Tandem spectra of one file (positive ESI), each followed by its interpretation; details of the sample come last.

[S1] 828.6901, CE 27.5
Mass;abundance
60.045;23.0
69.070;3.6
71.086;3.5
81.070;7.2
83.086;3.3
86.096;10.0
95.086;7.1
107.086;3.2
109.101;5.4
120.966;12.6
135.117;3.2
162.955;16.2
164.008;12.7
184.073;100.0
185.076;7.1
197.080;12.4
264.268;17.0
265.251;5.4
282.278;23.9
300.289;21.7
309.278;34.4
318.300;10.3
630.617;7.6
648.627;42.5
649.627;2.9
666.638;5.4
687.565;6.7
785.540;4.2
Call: Neutral losses: C6H12O6 to 648.627. Small ions: 109.101 C8H13+, 95.086 C7H11+, 86.096 C5H12N+, 81.070 C6H9+, 60.045 C2H6NO+. No formula scored well. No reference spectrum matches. The spectrum may be mixed. Retention time: 20.7 min.

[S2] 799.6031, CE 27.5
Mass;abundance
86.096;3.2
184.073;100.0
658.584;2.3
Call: Ion formula C45H85NO8P+; adduct and structure open. The selected precursor is its M+1 isotope peak. Confidence 0.97. The spectrum may be mixed. Retention time: 20.6 min.

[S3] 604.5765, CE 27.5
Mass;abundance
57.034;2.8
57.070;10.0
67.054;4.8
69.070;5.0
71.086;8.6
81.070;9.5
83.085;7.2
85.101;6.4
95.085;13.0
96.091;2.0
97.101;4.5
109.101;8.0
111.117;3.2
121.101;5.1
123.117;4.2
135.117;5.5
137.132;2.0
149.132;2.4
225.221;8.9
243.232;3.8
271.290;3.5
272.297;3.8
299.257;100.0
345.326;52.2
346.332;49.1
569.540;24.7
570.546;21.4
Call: Neutral losses: H2O + NH3 to 569.540. Small ions: 135.117 C10H15+, 121.101 C9H13+, 109.101 C8H13+, 95.085 C7H11+, 85.101 C6H13+, 83.085 C6H11+, 81.070 C6H9+, 71.086 C5H11+, 69.070 C5H9+, 57.070 C4H9+. No formula scored well. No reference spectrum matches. Retention time: 20.8 min.

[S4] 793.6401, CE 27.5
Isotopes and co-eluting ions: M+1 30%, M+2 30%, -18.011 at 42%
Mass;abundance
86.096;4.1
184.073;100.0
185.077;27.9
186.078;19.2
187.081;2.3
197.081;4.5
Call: Ion C43H90N2O8P+, likely [M+NH4]+ of C43H86NO8P; structure open. Likely class: Glycerophospholipids. Confidence 0.89. Retention time: 20.7 min.
Annotated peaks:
  86.096: C5H12N+
  197.081: C10H13O4+

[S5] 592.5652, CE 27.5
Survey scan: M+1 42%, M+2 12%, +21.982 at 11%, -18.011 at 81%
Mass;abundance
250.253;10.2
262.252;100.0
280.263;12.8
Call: Probably Cer 38:2;O2, C38H73NO3, as [M+H]+. Confidence 0.71. Retention time: 20.7 min.
Annotated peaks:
  250.253: C17H32N+
  262.252: C18H32N+
  280.263: C18H34NO+

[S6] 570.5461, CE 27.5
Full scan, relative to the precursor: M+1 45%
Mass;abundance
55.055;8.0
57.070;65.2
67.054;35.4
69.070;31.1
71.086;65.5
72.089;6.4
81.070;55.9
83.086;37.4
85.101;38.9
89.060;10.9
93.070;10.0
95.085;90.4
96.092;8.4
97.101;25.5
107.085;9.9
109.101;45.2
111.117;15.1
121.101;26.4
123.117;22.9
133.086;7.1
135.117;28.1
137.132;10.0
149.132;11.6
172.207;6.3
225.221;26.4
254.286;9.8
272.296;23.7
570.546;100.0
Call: Candidate ion formulas, none certain: C35H72NO4+ (96% of fragment height). If C35H72NO4+: peaks explained: 225.221 C15H29O+, 149.132 C11H17+, 137.132 C10H17+, 135.117 C10H15+, 123.117 C9H15+, 121.101 C9H13+, 111.117 C8H15+, 109.101 C8H13+, 107.085 C8H11+, 97.101 C7H13+, 95.085 C7H11+, 93.070 C7H9+, 85.101 C6H13+, 83.086 C6H11+, 81.070 C6H9+, 71.086 C5H11+, 69.070 C5H9+, 67.054 C5H7+, 57.070 C4H9+, 55.055 C4H7+. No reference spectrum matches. Retention time: 20.8 min.

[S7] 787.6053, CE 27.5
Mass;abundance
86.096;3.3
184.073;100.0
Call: Ion formula probably C44H85NO8P+. The selected precursor is its M+1 isotope peak. Confidence 0.65. The spectrum may be mixed. Retention time: 20.8 min.

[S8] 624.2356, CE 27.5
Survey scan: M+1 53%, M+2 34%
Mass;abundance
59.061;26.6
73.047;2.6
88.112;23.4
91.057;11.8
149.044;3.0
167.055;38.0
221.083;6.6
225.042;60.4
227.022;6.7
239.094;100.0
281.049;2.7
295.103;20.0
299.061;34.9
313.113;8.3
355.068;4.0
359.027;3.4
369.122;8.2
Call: Likely siloxane background ion. Confidence 0.95. Retention time: 20.6 min.

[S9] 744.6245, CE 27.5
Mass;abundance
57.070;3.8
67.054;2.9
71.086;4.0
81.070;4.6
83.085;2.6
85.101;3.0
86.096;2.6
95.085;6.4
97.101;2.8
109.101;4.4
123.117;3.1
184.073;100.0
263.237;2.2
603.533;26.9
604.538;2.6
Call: Ion formula probably C43H87NO6P+. Confidence 0.81. The spectrum may be mixed. Retention time: 20.6 min.
Annotated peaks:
  71.086: C5H11+
  81.070: C6H9+
  95.085: C7H11+
  109.101: C8H13+
Candidates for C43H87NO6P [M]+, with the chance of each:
  12% CCCCCCCCCCCCCCCCCC(=O)C(COP(=O)(O)OCC[N+](C)(C)C)C(=O)CCCCCCCCCCCCCCCCC
  88% other

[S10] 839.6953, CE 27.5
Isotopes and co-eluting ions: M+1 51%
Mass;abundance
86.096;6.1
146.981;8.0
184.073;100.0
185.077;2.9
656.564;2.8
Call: Probably SM 44:3;O2, C49H95N2O6P, as [M+H]+. Confidence 0.89. Retention time: 20.8 min.
Annotated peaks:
  86.096: C5H12N+

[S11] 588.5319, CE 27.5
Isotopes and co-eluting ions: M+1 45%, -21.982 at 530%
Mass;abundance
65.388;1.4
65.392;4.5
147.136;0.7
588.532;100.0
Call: Ion formula C36H71NNaO3+; adduct and structure open. This ion alone may not settle the call. Retention time: 20.6 min.

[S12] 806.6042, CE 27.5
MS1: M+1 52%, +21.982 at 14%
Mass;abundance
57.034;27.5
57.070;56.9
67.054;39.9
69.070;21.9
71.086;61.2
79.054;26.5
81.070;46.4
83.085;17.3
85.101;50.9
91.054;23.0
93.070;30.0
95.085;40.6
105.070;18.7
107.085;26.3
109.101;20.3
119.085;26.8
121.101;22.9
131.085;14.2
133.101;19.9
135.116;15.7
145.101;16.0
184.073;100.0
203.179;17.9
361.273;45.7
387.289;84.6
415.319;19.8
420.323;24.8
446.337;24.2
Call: Ion formula probably C47H85NO7P+. Confidence 0.73. Retention time: 20.7 min.
Annotated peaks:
  57.034: C3H5O+
  57.070: C4H9+
  67.054: C5H7+
  69.070: C5H9+
  71.086: C5H11+
  79.054: C6H7+
  81.070: C6H9+
  83.085: C6H11+
  85.101: C6H13+
  91.054: C7H7+
  93.070: C7H9+
  95.085: C7H11+
  105.070: C8H9+
  107.085: C8H11+
  109.101: C8H13+
  119.085: C9H11+
  121.101: C9H13+
  131.085: C10H11+
  133.101: C10H13+
  135.116: C10H15+
  145.101: C11H13+
  203.179: C15H23+
  361.273: C23H37O3+
  387.289: C25H39O3+
  415.319: C27H43O3+
  420.323: C22H47NO4P+
  446.337: C24H49NO4P+

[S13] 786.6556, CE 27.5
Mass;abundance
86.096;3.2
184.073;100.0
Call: Probably SM 40:2;O2, C45H89N2O6P, as [M+H]+. The selected precursor is its M+1 isotope peak. Confidence 0.88. The spectrum may be mixed. Retention time: 20.7 min.

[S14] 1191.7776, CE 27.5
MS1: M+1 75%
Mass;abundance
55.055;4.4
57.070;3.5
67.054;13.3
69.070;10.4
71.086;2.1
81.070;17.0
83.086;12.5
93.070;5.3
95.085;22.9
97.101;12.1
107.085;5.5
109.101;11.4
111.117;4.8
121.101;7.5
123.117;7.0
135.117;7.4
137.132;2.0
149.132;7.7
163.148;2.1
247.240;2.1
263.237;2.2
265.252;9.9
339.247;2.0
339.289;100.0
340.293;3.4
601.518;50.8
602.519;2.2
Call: Tentatively CCCCCC=CCC=CCCCCCCCC(=O)OC(COC(=O)CCCCCCCC=CCCCCCCCC)COP(=O)(O)OCC(O)COP(=O)(O)OCC(O)COC(=O)CCCCCCCC=CCCCCCCCC or a related isomer (C63H116O16P2, [M+H]+). Confidence 0.50. Retention time: 20.7 min.
Annotated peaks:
  55.055: C4H7+
  67.054: C5H7+
  69.070: C5H9+
  81.070: C6H9+
  83.086: C6H11+
  93.070: C7H9+
  95.085: C7H11+
  97.101: C7H13+
  107.085: C8H11+
  109.101: C8H13+
  111.117: C8H15+
  121.101: C9H13+
  123.117: C9H15+
  135.117: C10H15+
  149.132: C11H17+
  265.252: C18H33O+
  339.289: C21H39O3+

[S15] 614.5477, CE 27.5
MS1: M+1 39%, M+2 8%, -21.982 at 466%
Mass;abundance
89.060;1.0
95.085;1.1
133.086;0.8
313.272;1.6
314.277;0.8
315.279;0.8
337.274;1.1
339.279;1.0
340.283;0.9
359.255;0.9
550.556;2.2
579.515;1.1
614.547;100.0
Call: Tentatively the lipid Cer 38:2;O2 (C38H73NO3, [M+Na]+). This ion alone may not settle the call. Confidence 0.66. Retention time: 20.6 min.
Annotated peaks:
  95.085: C7H11+
  313.272: C19H37O3+
  337.274: C21H37O3+
  359.255: C21H36NaO3+
  550.556: C36H72NO2+ (C2HNaO lost)
  614.547: precursor

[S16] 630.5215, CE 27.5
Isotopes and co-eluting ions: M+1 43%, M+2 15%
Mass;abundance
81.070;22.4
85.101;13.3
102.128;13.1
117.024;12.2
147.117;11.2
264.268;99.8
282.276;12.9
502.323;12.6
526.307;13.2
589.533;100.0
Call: Ion formula C38H73KNO3+; adduct and structure open. This ion alone may not settle the call. Confidence 0.96. Retention time: 20.6 min.
Annotated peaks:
  81.070: C6H9+
  85.101: C6H13+
  102.128: C6H16N+
  147.117: C11H15+
  264.268: C18H34N+

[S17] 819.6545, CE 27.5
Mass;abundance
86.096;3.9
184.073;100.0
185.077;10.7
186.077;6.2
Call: Ion C45H92N2O8P+, likely [M+NH4]+ of C45H88NO8P; structure open. Confidence 0.74. The spectrum may be mixed. Retention time: 20.8 min.

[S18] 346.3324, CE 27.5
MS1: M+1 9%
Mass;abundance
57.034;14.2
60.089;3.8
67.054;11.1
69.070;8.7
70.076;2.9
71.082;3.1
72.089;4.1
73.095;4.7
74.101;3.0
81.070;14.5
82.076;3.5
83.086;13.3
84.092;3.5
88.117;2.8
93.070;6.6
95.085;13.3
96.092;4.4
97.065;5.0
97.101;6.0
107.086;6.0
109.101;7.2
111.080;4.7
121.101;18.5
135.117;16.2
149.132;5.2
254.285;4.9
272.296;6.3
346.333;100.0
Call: Small ions: 135.117 C10H15+, 121.101 C9H13+, 111.080 C7H11O+, 109.101 C8H13+, 107.086 C8H11+, 97.101 C7H13+, 97.065 C6H9O+, 95.085 C7H11+, 93.070 C7H9+, 83.086 C6H11+, 81.070 C6H9+, 69.070 C5H9+, 67.054 C5H7+, 57.034 C3H5O+. No formula scored well. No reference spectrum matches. Retention time: 20.8 min.

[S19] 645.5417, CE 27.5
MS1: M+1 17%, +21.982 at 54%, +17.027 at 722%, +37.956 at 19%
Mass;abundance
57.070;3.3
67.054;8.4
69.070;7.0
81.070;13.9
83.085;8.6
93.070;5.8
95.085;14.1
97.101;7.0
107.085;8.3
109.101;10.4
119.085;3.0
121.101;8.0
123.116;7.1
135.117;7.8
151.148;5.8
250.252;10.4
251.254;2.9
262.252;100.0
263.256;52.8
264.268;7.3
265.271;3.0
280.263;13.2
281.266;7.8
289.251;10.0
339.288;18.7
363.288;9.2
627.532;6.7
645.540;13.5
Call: Ion formula C41H73O5+; adduct and structure open. A better scan would help confirm this. Some main peaks are unassigned, so the spectrum may be mixed. Retention time: 20.8 min.

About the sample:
Instrument: Thermo Q Exactive Orbitrap
This injection: method: positive mode; run type: pooled QC; sample source: Heart; material: Heart; treatment: High Fat Diet
Project: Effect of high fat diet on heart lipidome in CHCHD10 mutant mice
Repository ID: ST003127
